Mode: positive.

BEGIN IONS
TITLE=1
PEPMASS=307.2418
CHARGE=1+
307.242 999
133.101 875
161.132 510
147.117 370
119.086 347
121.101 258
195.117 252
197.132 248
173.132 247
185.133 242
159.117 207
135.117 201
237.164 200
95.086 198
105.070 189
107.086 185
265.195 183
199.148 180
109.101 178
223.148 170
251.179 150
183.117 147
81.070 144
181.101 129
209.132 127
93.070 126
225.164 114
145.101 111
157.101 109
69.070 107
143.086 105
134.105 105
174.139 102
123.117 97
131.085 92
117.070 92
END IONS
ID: Losses from the precursor: C3H6 to 265.195, C4H8 to 251.179. Tentative composition C23H31+. This ion alone may not settle the call. Eluted at 573 s.

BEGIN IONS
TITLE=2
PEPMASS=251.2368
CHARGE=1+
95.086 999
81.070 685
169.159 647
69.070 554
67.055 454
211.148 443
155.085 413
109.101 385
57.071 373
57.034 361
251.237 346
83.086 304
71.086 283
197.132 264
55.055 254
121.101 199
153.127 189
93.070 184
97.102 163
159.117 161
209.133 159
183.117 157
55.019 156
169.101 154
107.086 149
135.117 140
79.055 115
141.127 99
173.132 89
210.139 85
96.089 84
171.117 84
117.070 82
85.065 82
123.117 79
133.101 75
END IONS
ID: Main product ions: 95.086 C7H11+, 81.070 C6H9+. Ion C17H31O+, likely [M+H]+ of C17H30O; structure open. Class: Organooxygen compounds. Eluted at 574 s.
Possible structures for C17H30O [M+H]+ (probability): 11% CCCCCCCCC(=O)C=CC1CCCCC1 (in silico); 89% not listed

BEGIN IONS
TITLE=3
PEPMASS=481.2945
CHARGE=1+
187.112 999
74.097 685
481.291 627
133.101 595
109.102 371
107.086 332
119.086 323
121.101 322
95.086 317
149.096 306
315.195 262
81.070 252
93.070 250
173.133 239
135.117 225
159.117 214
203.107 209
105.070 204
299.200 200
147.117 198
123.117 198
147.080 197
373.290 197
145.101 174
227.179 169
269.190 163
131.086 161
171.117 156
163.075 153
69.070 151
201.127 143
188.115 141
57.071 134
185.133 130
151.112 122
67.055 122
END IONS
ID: Small ions: 133.101 C10H13+, 119.086 C9H11+, 109.102 C8H13+, 107.086 C8H11+, 74.097 C4H12N+. Formula: undetermined. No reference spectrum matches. Eluted at 574 s.

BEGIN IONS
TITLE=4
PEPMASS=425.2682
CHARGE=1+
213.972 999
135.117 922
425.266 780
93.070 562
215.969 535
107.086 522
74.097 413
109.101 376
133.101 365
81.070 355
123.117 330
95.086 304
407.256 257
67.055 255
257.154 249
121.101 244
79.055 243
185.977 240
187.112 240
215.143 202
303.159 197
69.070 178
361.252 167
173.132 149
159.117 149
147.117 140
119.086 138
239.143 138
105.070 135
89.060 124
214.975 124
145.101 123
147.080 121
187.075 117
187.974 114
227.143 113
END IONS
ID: Losses from the precursor: CH2O2 + H2O to 361.252. Small ions: 135.117 C10H15+, 109.101 C8H13+, 107.086 C8H11+, 93.070 C7H9+, 74.097 C4H12N+. Formula: undetermined. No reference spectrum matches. Eluted at 575 s.

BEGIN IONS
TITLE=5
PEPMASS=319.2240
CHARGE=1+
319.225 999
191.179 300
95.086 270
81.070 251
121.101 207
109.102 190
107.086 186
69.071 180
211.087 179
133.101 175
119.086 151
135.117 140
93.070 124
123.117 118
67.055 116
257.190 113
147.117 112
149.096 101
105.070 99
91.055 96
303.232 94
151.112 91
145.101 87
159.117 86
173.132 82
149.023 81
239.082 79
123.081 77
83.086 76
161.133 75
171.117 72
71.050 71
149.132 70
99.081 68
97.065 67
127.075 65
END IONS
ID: Tentative composition C18H32NaO3+. This ion alone may not settle the call. Eluted at 575 s.

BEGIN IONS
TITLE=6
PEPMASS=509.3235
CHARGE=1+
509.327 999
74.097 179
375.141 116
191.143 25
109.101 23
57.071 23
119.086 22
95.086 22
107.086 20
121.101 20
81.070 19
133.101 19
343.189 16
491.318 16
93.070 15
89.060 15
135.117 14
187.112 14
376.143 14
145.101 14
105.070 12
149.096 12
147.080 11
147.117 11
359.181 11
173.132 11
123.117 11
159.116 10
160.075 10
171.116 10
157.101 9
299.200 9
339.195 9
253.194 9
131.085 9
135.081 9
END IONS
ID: Ion formula C30H46NaO5+; adduct and structure open. This ion alone may not settle the call. Eluted at 575 s.

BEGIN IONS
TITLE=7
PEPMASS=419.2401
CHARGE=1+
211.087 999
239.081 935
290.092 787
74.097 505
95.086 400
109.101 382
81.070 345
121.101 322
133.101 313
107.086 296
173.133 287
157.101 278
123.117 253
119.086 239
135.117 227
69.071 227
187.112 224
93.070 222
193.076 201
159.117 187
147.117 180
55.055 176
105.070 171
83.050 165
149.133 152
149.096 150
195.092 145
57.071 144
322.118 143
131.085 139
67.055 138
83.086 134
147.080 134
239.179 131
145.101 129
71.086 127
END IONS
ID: Tentative composition C22H36NaO6+. This ion alone may not settle the call. Eluted at 576 s.

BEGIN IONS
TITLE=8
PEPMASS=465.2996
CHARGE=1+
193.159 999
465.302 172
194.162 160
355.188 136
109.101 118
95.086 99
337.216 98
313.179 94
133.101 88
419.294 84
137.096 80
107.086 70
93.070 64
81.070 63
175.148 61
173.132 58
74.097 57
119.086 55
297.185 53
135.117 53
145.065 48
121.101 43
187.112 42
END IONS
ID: Tentative composition C30H41O4+. This scan alone may not settle the call. Eluted at 576 s.

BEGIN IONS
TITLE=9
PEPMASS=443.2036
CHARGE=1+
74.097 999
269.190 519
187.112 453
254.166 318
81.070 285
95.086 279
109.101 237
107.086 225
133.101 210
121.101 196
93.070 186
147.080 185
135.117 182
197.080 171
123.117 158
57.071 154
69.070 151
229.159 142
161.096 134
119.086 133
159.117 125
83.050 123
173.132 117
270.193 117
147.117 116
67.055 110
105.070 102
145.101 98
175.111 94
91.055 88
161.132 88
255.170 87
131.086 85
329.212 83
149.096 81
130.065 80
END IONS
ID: Small ions: 109.101 C8H13+, 107.086 C8H11+, 95.086 C7H11+, 81.070 C6H9+, 74.097 C4H12N+. Formula: undetermined. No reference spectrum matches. Eluted at 576 s.

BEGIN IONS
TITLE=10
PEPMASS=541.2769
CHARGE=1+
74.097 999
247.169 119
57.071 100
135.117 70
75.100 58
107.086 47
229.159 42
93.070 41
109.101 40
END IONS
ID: Small ions: 135.117 C10H15+, 74.097 C4H12N+. Formula: undetermined. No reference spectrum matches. Eluted at 576 s.

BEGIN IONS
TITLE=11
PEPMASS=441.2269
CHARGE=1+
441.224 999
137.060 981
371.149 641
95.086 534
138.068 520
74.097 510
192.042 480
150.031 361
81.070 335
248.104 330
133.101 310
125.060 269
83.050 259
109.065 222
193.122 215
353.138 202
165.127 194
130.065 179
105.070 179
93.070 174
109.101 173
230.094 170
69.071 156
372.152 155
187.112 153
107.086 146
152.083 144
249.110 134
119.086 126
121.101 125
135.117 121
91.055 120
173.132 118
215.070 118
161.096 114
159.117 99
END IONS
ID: Small ions: 133.101 C10H13+, 125.060 C7H9O2+, 95.086 C7H11+, 81.070 C6H9+, 74.097 C4H12N+. Formula: undetermined. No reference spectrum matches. Eluted at 577 s.

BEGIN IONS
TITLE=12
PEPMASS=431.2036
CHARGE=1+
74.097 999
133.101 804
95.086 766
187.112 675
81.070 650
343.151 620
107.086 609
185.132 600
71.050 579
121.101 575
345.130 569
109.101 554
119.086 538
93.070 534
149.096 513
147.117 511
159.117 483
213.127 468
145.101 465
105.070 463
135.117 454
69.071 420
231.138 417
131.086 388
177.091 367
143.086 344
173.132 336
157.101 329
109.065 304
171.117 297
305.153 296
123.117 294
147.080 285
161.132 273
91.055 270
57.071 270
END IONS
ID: Tentative composition C22H32NaO7+. This ion alone may not settle the call. Eluted at 577 s.

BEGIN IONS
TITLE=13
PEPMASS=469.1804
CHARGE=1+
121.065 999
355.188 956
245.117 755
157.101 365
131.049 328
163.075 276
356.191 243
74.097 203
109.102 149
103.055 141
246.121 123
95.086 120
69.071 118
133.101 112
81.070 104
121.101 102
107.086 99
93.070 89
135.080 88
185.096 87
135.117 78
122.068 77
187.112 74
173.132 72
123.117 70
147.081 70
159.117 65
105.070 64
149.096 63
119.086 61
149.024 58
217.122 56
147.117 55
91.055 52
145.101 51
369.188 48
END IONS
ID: Small ions: 157.101 C12H13+, 121.065 C8H9O+, 109.102 C8H13+, 103.055 C8H7+, 95.086 C7H11+. Formula: undetermined. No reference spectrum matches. Eluted at 577 s.

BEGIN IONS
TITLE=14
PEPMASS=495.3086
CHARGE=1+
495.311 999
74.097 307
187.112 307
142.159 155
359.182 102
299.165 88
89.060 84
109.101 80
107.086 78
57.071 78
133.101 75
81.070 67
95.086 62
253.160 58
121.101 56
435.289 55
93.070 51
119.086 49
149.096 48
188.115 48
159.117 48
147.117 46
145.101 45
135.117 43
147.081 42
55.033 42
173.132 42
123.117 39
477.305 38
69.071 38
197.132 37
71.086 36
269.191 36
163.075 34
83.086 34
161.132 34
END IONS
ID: Losses from the precursor: C2H4O2 to 435.289. Small ions: 142.159 C9H20N+, 109.101 C8H13+, 107.086 C8H11+, 89.060 C4H9O2+, 74.097 C4H12N+. Formula: undetermined. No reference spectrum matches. Eluted at 577 s.

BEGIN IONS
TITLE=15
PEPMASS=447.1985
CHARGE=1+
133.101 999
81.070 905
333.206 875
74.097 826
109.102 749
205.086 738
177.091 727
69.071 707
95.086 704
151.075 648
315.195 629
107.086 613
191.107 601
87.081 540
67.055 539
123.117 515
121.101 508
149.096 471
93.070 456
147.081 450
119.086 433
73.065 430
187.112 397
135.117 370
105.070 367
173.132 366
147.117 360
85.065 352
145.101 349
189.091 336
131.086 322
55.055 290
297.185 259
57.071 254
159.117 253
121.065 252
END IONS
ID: Fragment formulas: 333.206 C20H29O4+, 133.101 C10H13+, 81.070 C6H9+. Tentative composition C22H32NaO8+. Eluted at 577 s.

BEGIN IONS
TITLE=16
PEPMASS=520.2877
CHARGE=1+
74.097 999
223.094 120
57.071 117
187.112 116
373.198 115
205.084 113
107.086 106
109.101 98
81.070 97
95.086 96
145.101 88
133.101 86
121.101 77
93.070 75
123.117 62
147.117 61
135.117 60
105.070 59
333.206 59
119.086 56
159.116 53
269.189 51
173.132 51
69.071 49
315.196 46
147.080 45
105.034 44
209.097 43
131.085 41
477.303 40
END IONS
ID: Tentative composition C26H43NNaO8+. This ion alone may not settle the call. Eluted at 578 s.

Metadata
Source given for the study: environmental samples
Acquired on: Q Exactive HF
Preparation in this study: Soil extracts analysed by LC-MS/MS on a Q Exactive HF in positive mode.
Method: positive mode LC-MS/MS, Q Exactive HF
Material: forest soil
Setting: forest
Dataset: Tuebingen Forest Soil Meta-Metabolome
Accession: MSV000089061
